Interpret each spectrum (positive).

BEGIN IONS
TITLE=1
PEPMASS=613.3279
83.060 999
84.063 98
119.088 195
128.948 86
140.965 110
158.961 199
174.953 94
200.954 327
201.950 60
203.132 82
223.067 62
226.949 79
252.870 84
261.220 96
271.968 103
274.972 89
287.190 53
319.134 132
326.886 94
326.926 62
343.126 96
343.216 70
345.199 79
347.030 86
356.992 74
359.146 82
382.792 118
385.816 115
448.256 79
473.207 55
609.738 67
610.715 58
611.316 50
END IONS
Best ion formula, uncertain: C34H37N12+. A better scan would help confirm this. It comes off at 6.9 min.

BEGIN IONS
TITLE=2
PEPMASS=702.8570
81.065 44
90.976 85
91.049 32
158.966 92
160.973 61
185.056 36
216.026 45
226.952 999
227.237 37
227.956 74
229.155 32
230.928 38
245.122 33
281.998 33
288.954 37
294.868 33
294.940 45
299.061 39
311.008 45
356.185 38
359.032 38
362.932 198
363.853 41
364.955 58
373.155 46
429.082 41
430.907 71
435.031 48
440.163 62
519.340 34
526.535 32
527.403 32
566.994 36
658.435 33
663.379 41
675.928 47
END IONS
Probably not a sample metabolite as such: salt cluster ion, C7H14O21P2Na9+. A better scan would help confirm this. It comes off at 7.0 min.

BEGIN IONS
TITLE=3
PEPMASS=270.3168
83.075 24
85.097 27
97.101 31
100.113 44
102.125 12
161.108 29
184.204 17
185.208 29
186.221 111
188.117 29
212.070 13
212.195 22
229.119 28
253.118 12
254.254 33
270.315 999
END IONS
Ion formula C18H40N+; adduct and structure open. A better scan would help confirm this. It comes off at 7.0 min.

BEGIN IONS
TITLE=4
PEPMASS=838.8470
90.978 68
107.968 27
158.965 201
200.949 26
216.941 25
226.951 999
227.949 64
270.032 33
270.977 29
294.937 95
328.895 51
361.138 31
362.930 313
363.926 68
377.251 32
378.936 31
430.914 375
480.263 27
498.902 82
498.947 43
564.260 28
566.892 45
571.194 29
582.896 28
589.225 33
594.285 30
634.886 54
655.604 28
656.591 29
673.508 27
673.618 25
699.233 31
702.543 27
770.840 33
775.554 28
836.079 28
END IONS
Probably not a sample metabolite as such: salt cluster ion, C12H8O20F6Na11+. It comes off at 7.0 min.

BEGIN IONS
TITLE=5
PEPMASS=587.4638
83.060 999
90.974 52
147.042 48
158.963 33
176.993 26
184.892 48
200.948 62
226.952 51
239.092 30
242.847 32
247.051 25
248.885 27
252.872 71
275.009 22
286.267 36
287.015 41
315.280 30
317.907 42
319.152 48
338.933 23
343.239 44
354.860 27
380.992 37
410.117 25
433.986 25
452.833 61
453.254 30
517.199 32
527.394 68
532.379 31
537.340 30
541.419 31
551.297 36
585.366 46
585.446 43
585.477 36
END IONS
Best ion formula, uncertain: C35H64NaO5+. The call may need more than this one scan. Much of the strong signal is not assigned to this ion. It comes off at 7.0 min.

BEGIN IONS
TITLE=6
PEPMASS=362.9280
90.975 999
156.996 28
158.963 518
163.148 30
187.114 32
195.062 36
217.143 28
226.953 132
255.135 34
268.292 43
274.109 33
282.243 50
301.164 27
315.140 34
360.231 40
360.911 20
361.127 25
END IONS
Probably not a sample metabolite as such: salt cluster ion, C5H5O10Na6+. It comes off at 6.9 min.

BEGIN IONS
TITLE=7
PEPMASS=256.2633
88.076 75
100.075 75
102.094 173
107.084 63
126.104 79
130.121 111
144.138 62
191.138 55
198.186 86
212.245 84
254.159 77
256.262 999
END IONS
Ion formula C16H34NO+; adduct and structure open. A better scan would help confirm this. It comes off at 6.9 min.

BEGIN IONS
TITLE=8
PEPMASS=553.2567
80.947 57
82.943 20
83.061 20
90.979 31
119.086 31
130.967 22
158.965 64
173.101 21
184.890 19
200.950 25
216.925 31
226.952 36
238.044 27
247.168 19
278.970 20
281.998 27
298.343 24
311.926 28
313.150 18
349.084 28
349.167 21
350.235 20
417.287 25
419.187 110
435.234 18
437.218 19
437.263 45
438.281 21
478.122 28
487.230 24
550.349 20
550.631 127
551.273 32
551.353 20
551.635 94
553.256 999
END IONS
Small ions: 119.086 C9H11+, 83.061 C4H7N2+. It comes off at 6.9 min.

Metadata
Source given for the study: multiple bacteria species
Mass spectrometer: maXis
Preparation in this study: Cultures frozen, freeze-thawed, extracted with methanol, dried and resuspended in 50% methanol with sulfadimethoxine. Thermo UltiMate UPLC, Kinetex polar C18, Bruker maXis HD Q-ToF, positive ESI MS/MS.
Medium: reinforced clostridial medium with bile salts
Time: 72 h anaerobic incubation
Method: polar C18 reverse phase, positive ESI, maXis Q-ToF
Strain: Phascolarctobacterium sp. 3_1_syn4
Extract: methanol
Material: bacterial culture
Project: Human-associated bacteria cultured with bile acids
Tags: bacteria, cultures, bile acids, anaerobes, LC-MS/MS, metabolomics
